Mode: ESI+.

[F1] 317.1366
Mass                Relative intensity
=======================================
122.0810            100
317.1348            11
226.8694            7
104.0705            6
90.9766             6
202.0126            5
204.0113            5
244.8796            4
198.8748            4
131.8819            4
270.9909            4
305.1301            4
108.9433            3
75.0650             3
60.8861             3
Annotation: Fragments with one fitting formula: 122.0810 C4H12NO3+, 104.0705 C4H10NO2+. tR 104 s.

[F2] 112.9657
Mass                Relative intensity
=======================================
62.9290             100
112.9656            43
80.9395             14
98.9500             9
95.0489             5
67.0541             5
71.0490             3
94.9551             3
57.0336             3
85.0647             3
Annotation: Precursor loses CH4O to 80.9395. tR 103 s.

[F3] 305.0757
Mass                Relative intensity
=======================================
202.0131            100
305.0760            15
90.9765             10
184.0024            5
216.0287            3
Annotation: Tentative formulas, best first: C14H13N2O6+ (score 0.31, explains 75%); C12H15F2N2O3S+ (score 0.08, explains 93%). tR 107 s.

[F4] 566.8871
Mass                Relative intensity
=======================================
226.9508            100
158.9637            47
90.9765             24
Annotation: Reads as inorganic or metal-containing ion. Estimated probability 0.80. tR 109 s.

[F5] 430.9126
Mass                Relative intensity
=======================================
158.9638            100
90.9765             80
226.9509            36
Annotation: Probably not a sample metabolite as such: salt cluster ion, C6H6O12Na7+. Estimated probability 0.84. tR 109 s.

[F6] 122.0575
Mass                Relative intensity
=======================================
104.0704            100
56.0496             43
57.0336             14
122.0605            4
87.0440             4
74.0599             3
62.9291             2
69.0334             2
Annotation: Best ion formula, uncertain: C7H8NO+. tR 105 s.

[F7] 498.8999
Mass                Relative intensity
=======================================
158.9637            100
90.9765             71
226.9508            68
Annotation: Probably not a sample metabolite as such: salt cluster ion, C7H3O10F6Na6+. Estimated probability 0.96. tR 108 s.

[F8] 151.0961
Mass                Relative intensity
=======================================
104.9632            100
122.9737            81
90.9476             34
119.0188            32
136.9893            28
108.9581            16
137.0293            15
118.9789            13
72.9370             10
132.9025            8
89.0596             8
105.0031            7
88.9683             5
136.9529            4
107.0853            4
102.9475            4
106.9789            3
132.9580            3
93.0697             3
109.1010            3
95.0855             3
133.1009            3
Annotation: Ion C6H15O4+, likely [M+H]+ of C6H14O4; structure open. Some main peaks are unassigned, so the spectrum may be mixed. tR 101 s.

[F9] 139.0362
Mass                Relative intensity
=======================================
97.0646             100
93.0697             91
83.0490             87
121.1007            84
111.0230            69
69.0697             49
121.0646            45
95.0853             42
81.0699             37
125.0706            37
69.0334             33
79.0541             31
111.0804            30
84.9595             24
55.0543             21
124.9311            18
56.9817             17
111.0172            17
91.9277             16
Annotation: Ion formula C5H8NaO3+; adduct and structure open. This ion alone may not settle the call. tR 108 s.

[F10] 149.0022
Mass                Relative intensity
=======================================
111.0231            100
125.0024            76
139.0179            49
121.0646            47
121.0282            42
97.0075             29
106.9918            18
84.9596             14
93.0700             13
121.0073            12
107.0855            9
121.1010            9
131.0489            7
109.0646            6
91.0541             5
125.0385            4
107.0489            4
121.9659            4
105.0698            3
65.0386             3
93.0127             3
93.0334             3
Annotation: Precursor loses CO to 121.0073, C2H2O to 106.9918. tR 103 s.

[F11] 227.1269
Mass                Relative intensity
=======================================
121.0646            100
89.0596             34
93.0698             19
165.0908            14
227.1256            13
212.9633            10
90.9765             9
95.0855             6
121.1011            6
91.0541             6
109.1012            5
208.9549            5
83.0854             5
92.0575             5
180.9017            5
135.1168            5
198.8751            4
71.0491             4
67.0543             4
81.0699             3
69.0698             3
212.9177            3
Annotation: Ion C12H19O4+, likely [M+H]+ of C12H18O4; structure open. Estimated probability 0.80. tR 102 s.
Peaks:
83.0854 = C6H11+ (loss of C6H8O4)
89.0596 = C4H9O2+ (loss of C8H10O2)
91.0541 = C7H7+ (loss of C5H12O4)
93.0698 = C7H9+ (loss of C5H10O4)
95.0855 = C7H11+ (loss of C5H8O4)
109.1012 = C8H13+ (loss of C4H6O4)
121.0646 = C8H9O+ (loss of C4H10O3)
121.1011 = C9H13+ (loss of C3H6O4)
135.1168 = C10H15+ (loss of C2H4O4)
165.0908 = C10H13O2+ (loss of C2H6O2)
227.1256 = C12H19O4+ precursor
Possible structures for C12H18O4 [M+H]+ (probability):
2-[2-(2-phenoxyethoxy)ethoxy]ethanol, OCCOCCOCCOc1ccccc1 (0.43)
other (0.57)

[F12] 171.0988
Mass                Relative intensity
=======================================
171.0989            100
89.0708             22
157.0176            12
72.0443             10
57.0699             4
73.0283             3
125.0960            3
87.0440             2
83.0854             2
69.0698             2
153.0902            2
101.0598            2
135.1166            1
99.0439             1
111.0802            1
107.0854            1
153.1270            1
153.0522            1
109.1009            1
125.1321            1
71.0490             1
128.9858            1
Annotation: Fragments with one fitting formula: 101.0598 C5H9O2+, 99.0439 C5H7O2+, 57.0699 C4H9+. tR 107 s.

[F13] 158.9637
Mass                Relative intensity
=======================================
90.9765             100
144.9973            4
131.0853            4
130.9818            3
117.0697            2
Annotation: Reads as inorganic or metal-containing ion. Estimated probability 0.80. tR 104 s.

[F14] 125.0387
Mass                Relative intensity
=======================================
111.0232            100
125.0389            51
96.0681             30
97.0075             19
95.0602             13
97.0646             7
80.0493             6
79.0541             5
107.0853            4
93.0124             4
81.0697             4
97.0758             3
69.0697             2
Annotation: Probably not a sample metabolite as such: aluminium adduct ion, AlC2H10O4+. A better scan would help confirm this. Estimated probability 0.84. tR 109 s.

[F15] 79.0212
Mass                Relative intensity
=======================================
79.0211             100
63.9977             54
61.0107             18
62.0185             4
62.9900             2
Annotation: [M+H]+ of C2H6OS: Dimethyl sulfoxide, C[S+](C)[O-]. Estimated probability 0.90. tR 108 s.
Peaks:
61.0107 = C2H5S+ (loss of H2O)
79.0211 = C2H7OS+ precursor
Possible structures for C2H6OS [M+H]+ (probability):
Dimethyl sulfoxide, C[S+](C)[O-] (0.90)
other (0.10)

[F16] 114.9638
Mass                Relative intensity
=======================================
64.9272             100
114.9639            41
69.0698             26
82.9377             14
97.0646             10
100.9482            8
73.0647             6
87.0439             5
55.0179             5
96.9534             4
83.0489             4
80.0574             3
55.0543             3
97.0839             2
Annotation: Precursor loses CH4O to 82.9377. tR 104 s.

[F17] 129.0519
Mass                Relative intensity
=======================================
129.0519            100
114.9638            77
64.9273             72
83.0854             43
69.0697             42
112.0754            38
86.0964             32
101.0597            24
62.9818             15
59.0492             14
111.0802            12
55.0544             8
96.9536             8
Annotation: Fragments with one fitting formula: 59.0492 C3H7O+. tR 106 s.

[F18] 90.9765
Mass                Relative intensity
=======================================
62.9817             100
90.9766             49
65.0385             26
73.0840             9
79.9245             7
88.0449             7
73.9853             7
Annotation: Precursor loses CO to 62.9817. tR 107 s.

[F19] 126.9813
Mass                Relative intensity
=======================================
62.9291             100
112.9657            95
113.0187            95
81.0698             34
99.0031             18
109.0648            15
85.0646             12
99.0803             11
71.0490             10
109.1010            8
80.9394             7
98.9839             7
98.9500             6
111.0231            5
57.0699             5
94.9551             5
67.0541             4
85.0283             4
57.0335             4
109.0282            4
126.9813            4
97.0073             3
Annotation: Probably not a sample metabolite as such: copper adduct ion, CuC2H8O2+. Estimated probability 0.84. tR 103 s.

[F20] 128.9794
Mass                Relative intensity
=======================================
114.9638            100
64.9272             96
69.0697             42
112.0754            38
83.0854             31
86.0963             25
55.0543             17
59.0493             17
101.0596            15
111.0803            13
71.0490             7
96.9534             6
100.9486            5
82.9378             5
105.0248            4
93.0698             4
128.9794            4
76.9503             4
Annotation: Unknown. tR 103 s.

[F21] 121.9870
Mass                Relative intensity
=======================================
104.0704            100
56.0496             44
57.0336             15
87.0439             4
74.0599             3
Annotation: Reads as inorganic or metal-containing ion. A better scan would help confirm this. Estimated probability 0.77. tR 102 s.

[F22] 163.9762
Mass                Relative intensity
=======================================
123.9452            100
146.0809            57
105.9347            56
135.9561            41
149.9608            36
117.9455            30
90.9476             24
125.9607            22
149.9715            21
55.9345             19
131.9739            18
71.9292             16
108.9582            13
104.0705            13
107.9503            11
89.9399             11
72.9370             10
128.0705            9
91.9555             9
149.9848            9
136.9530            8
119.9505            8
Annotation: Reads as inorganic or metal-containing ion. Estimated probability 0.80. tR 102 s.

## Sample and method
Instrument: Q Exactive HF
Study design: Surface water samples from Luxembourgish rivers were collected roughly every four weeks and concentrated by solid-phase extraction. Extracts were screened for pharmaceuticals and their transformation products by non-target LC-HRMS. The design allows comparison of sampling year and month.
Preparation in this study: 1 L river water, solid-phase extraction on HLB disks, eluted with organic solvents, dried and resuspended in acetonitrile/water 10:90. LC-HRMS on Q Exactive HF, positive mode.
Method: LC-HRMS Q Exactive HF, positive mode
Setting: river, Luxembourg monitoring
Material: river surface water
Extract: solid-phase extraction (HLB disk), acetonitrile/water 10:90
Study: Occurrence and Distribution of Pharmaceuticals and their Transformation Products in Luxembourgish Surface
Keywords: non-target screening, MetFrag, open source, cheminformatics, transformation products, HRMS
